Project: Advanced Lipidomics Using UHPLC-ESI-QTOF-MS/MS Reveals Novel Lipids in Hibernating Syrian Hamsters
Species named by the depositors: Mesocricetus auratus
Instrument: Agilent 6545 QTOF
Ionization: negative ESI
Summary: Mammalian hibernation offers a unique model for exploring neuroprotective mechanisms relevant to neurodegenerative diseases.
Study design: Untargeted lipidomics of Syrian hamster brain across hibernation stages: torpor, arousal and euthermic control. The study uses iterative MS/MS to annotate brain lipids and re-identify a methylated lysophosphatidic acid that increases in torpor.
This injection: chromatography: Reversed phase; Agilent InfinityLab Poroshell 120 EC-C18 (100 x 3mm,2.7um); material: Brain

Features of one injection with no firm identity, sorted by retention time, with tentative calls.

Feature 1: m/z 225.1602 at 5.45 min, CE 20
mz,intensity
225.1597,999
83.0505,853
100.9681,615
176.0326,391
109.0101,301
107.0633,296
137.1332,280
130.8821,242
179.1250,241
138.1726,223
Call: Best ion formula, uncertain: C12H21N2O2-. Some main peaks are unassigned, so the spectrum may be mixed.

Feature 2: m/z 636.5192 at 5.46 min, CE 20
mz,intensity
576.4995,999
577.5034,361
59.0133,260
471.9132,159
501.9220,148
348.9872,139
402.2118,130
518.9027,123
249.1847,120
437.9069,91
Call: Neutral losses: C2H4O2 to 576.4995. Best ion formula, uncertain: C38H70NO6-. (p = 0.84)

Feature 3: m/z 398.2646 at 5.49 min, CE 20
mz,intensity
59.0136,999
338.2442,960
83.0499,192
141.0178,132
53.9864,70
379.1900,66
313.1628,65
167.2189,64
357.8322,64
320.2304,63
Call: Neutral losses: C2H4O2 to 338.2442. Best ion formula, uncertain: C20H36N3O5-. (p = 0.89)

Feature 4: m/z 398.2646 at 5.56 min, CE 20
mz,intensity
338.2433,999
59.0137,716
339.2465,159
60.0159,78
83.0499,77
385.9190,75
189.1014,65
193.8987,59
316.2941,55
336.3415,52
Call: Neutral losses: C2H4O2 to 338.2433. Small ions: 83.0499 C5H7O-, 59.0137 C2H3O2-. Candidate ion formulas, none certain: C20H36N3O5-, score 0.39.

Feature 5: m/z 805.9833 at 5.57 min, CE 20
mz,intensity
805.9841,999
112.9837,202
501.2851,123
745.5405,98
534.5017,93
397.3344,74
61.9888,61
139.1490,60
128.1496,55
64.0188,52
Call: Small ions: 139.1490 C10H19-, 64.0188 C4H2N-.

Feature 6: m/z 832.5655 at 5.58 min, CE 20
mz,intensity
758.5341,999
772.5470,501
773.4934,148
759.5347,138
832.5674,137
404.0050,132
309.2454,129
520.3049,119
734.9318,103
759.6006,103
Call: Neutral losses: C3H9N to 773.4934, C2H4O2 to 772.5470.

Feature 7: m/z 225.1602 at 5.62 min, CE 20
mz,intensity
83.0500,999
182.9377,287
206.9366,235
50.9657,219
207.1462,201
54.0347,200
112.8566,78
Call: Likely formula C12H22N2O2 ([M-H]-, ion C12H21N2O2-). (p = 0.71).
Ranked candidates for C12H22N2O2 [M-H]-: 0.14 1,8-diazacyclotetradeca-7,14-diene-7,14-diol, OC1=NCCCCCC(O)=NCCCCC1 | 0.86 something else

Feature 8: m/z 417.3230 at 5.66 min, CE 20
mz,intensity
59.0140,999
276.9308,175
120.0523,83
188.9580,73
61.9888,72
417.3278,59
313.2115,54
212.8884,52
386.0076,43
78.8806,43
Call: Small ions: 59.0140 C2H3O2-. Candidate ion formulas, none certain: C23H45O6-, score 0.10.

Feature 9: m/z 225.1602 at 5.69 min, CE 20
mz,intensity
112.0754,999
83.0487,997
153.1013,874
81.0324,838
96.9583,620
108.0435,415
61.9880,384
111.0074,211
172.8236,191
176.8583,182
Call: Best ion formula, uncertain: C12H21N2O2-. Some main peaks are unassigned, so the spectrum may be mixed.

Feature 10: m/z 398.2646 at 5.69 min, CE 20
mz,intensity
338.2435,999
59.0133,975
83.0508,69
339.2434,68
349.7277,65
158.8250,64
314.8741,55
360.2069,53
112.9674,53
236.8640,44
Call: Neutral losses: C2H4O2 to 338.2435. Best ion formula, uncertain: C20H36N3O5-. A better scan would help confirm this. (p = 0.88)

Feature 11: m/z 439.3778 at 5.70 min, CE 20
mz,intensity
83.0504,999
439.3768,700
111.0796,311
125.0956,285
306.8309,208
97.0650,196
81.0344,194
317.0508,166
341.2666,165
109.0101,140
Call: Best ion formula, uncertain: C27H51O4-. A better scan would help confirm this.

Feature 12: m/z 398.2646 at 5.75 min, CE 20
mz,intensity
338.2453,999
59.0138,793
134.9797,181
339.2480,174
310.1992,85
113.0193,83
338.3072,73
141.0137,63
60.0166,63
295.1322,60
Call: Best ion formula, uncertain: C20H36N3O5-. A better scan would help confirm this.

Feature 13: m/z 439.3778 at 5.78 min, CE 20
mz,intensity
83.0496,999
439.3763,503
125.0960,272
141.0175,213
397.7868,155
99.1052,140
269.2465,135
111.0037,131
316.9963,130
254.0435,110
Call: Best ion formula, uncertain: C27H51O4-. Class: Fatty Acyls. (p = 0.81)

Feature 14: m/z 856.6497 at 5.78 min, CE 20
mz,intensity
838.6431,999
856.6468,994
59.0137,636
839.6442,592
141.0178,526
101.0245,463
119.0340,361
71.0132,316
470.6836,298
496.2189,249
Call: Best ion formula, uncertain: C48H90NO11-. (p = 0.87)

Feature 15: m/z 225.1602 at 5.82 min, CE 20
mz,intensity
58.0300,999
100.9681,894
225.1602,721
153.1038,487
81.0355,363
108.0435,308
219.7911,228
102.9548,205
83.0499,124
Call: Best ion formula, uncertain: C12H21N2O2-.

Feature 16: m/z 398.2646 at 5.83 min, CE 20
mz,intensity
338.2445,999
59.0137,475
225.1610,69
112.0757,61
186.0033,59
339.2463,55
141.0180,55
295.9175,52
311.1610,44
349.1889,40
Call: Neutral losses: C2H4O2 to 338.2445. Best ion formula, uncertain: C20H36N3O5-. (p = 0.89)

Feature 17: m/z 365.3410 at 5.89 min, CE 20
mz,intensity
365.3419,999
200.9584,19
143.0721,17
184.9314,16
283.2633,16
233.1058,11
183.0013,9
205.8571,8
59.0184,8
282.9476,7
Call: Best ion formula, uncertain: C24H45O2-.

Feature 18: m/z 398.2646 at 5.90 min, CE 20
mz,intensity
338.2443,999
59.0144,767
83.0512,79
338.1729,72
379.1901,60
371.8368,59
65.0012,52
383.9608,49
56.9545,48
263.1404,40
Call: Neutral losses: C2H4O2 to 338.2443. Best ion formula, uncertain: C20H36N3O5-. A better scan would help confirm this. (p = 0.88)

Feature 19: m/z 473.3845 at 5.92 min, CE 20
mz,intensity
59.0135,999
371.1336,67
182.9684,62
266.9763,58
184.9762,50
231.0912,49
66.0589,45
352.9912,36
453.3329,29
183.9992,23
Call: Best ion formula, uncertain: C27H53O6-. (p = 0.63)

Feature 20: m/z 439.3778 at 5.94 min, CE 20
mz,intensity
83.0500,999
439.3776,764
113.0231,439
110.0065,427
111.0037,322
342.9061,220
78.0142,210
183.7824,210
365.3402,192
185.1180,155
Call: Best ion formula, uncertain: C27H51O4-.

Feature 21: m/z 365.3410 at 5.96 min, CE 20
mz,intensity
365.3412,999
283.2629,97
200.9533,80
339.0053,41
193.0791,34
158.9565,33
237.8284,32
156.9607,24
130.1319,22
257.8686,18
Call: The ion is C24H45O2-.

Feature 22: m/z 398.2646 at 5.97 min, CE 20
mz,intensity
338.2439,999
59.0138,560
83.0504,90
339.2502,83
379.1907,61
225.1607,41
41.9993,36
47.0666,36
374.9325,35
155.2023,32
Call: Neutral losses: C2H4O2 to 338.2439. Best ion formula, uncertain: C20H36N3O5-. (p = 0.89)

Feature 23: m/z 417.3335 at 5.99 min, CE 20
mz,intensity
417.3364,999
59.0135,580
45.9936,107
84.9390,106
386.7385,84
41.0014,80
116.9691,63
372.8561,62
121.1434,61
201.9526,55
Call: Small ions: 59.0135 C2H3O2-. Candidate ion formulas, none certain: C22H45N2O5-, score 0.15.

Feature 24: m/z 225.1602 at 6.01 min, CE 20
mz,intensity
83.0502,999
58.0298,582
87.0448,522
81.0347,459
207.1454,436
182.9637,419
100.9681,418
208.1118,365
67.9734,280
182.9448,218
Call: Likely formula C12H22N2O2 ([M-H]-, ion C12H21N2O2-). (p = 0.72).
Ranked candidates for C12H22N2O2 [M-H]-: 0.14 1,8-diazacyclotetradeca-7,14-diene-7,14-diol, OC1=NCCCCCC(O)=NCCCCC1 | 0.86 something else

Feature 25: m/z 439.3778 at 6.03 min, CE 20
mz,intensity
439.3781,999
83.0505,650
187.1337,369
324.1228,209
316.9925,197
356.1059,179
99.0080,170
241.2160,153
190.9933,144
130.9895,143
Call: Best ion formula, uncertain: C27H51O4-. A better scan would help confirm this. (p = 0.71)

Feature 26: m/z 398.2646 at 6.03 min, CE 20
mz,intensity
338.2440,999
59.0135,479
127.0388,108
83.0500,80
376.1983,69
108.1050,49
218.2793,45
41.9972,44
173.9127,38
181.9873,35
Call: Neutral losses: C2H4O2 to 338.2440. Best ion formula, uncertain: C20H36N3O5-. (p = 0.89)

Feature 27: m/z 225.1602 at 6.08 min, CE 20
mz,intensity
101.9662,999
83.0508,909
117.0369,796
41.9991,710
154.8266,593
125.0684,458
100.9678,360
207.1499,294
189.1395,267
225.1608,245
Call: Neutral losses: H2O to 207.1499, 2 H2O to 189.1395. Best ion formula, uncertain: C12H21N2O2-. Some main peaks are unassigned, so the spectrum may be mixed.

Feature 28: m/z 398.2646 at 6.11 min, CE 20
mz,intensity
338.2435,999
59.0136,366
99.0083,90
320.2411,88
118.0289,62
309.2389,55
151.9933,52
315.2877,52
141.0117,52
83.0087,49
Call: Neutral losses: C2H4O2 to 338.2435. Best ion formula, uncertain: C20H36N3O5-. A better scan would help confirm this. (p = 0.88)

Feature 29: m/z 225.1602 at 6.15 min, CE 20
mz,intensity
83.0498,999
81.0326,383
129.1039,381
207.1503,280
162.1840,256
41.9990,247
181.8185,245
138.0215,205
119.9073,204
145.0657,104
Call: Neutral losses: H2O to 207.1503. Likely formula C12H22N2O2 ([M-H]-, ion C12H21N2O2-). Class: Carboxylic acids and derivatives. (p = 0.72).
Ranked candidates for C12H22N2O2 [M-H]-: 0.12 1,8-diazacyclotetradeca-7,14-diene-7,14-diol, OC1=NCCCCCC(O)=NCCCCC1 | 0.88 something else

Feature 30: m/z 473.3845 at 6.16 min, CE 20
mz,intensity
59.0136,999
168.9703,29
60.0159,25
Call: Best ion formula, uncertain: C27H53O6-. (p = 0.64)
